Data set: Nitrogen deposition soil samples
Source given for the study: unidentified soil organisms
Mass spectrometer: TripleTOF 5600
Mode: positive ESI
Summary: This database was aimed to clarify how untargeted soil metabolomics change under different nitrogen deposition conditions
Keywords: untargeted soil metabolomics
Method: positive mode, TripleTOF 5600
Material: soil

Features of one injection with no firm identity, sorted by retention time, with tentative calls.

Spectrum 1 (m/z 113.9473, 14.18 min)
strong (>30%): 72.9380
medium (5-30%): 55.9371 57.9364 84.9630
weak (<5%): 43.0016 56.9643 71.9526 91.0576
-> Reads as inorganic or metal-containing ion. Estimated probability 0.80.

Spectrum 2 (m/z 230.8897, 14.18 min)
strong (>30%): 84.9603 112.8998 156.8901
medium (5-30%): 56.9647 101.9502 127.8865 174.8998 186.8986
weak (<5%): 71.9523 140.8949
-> Reads as inorganic or metal-containing ion. Estimated probability 0.80.

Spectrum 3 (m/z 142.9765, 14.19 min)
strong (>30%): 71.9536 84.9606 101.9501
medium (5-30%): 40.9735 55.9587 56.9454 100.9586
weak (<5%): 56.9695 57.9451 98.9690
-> Reads as inorganic or metal-containing ion. Estimated probability 0.80.

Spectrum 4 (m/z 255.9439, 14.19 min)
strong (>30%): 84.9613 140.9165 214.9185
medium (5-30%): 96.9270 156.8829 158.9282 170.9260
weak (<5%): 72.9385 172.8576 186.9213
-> Reads as inorganic or metal-containing ion. Estimated probability 0.80.

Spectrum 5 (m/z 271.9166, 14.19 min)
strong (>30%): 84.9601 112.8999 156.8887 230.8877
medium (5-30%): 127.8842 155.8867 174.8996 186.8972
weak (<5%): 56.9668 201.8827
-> Reads as inorganic or metal-containing ion. Estimated probability 0.80.

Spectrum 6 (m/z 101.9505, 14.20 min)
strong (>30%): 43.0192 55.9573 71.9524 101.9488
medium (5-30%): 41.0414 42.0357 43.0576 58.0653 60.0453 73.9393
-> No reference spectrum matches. No confident formula.

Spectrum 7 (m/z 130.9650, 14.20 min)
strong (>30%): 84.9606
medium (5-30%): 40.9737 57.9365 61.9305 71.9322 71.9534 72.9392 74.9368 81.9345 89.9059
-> Reads as inorganic or metal-containing ion. Estimated probability 0.80.

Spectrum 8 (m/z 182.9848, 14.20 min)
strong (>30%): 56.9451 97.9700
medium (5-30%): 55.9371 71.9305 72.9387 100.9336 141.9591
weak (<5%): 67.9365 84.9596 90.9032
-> Reads as iron adduct ion (FeC5H7N2O2+). Estimated probability 0.81.

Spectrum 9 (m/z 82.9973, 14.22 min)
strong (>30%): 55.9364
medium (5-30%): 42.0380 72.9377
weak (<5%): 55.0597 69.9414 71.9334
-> Reads as inorganic or metal-containing ion. Estimated probability 0.80.

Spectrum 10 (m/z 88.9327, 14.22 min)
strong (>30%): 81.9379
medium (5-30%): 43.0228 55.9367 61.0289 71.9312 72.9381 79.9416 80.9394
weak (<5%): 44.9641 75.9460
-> Reads as inorganic or metal-containing ion. Estimated probability 0.80.

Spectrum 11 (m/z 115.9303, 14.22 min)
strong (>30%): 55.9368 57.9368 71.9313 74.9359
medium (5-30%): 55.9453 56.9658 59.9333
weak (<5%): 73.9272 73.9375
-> Reads as inorganic or metal-containing ion. Estimated probability 0.80.

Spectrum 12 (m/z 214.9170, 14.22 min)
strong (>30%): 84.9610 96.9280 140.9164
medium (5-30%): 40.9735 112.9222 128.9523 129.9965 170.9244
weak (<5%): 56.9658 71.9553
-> Reads as inorganic or metal-containing ion. Estimated probability 0.80.

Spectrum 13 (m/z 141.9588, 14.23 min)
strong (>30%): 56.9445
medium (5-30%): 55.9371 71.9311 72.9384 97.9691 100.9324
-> Reads as inorganic or metal-containing ion. Estimated probability 0.80.

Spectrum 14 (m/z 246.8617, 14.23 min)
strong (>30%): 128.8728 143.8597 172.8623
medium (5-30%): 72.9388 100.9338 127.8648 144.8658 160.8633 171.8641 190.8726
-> Reads as inorganic or metal-containing ion. Estimated probability 0.80.

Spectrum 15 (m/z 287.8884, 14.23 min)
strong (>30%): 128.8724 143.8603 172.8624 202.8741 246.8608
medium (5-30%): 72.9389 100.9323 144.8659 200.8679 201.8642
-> Reads as inorganic or metal-containing ion. Estimated probability 0.80.

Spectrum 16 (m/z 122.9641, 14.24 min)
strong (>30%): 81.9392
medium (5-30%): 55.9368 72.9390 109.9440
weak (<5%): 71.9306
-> Reads as inorganic or metal-containing ion. Estimated probability 0.80.

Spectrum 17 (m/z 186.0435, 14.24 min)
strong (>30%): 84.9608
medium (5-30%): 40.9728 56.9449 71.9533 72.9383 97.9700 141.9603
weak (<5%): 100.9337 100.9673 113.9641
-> Reads as inorganic or metal-containing ion. Estimated probability 0.80.

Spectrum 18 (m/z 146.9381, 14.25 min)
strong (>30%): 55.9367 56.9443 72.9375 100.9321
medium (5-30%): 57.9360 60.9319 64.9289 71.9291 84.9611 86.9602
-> Reads as inorganic or metal-containing ion. Estimated probability 0.80.

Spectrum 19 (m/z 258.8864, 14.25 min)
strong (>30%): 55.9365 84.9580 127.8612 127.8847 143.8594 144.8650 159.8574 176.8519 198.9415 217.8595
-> Reads as inorganic or metal-containing ion. A better scan would help confirm this. Estimated probability 0.78.

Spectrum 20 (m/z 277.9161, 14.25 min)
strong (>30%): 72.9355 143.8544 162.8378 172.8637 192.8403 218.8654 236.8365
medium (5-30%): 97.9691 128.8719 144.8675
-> Reads as inorganic or metal-containing ion. Estimated probability 0.80.

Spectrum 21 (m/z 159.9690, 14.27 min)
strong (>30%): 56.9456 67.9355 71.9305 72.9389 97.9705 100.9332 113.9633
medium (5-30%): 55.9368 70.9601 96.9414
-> Ion formula probably C4H2NO4S+. The call may need more than this one scan. Much of the strong signal is not assigned to this ion.

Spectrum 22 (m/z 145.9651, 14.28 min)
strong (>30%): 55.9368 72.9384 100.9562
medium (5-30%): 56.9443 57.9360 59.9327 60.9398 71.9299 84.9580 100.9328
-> Reads as inorganic or metal-containing ion. Estimated probability 0.80.

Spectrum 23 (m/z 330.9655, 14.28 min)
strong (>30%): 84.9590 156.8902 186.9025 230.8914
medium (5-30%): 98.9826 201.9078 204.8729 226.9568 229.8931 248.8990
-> Reads as inorganic or metal-containing ion. Estimated probability 0.80.

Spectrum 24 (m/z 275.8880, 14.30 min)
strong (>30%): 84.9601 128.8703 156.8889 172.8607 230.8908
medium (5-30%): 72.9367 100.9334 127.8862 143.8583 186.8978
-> Reads as inorganic or metal-containing ion. Estimated probability 0.80.

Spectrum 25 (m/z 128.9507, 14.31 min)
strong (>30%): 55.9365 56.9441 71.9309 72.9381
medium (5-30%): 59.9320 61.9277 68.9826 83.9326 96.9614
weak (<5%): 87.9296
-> Reads as inorganic or metal-containing ion. Estimated probability 0.80.

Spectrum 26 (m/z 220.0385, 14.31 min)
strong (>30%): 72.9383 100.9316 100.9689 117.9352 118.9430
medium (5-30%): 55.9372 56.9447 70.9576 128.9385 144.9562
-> Reads as inorganic or metal-containing ion. Estimated probability 0.80.

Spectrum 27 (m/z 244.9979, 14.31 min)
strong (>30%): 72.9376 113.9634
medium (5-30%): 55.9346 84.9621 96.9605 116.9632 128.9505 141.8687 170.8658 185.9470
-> Reads as metal adduct ion. Estimated probability 0.56.

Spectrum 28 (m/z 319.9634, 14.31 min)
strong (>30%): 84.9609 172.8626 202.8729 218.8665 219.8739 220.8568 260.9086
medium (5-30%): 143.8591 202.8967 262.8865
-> Reads as inorganic or metal-containing ion. Estimated probability 0.80.

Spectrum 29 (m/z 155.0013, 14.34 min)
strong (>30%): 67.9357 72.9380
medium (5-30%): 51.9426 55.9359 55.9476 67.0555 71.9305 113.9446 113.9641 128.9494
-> Reads as inorganic or metal-containing ion. Estimated probability 0.80.

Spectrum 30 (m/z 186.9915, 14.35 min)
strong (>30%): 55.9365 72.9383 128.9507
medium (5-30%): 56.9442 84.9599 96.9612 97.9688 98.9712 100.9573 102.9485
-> Reads as inorganic or metal-containing ion. Estimated probability 0.80.

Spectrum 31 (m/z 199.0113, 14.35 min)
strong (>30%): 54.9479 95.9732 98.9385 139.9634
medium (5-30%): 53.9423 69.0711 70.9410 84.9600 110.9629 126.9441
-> Reads as inorganic or metal-containing ion. Estimated probability 0.80.

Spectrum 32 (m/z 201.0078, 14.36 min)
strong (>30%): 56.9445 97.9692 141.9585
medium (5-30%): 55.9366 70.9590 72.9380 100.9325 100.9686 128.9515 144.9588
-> Reads as inorganic or metal-containing ion. Estimated probability 0.80.

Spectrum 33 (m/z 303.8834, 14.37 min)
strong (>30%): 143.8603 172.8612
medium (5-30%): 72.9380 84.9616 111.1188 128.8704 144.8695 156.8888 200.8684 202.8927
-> Reads as inorganic or metal-containing ion. Estimated probability 0.80.

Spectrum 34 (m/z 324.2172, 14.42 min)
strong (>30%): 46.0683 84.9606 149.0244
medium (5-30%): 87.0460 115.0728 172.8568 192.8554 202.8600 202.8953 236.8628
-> Ion formula probably C18H30NO4+. Much of the strong signal is not assigned to this ion.
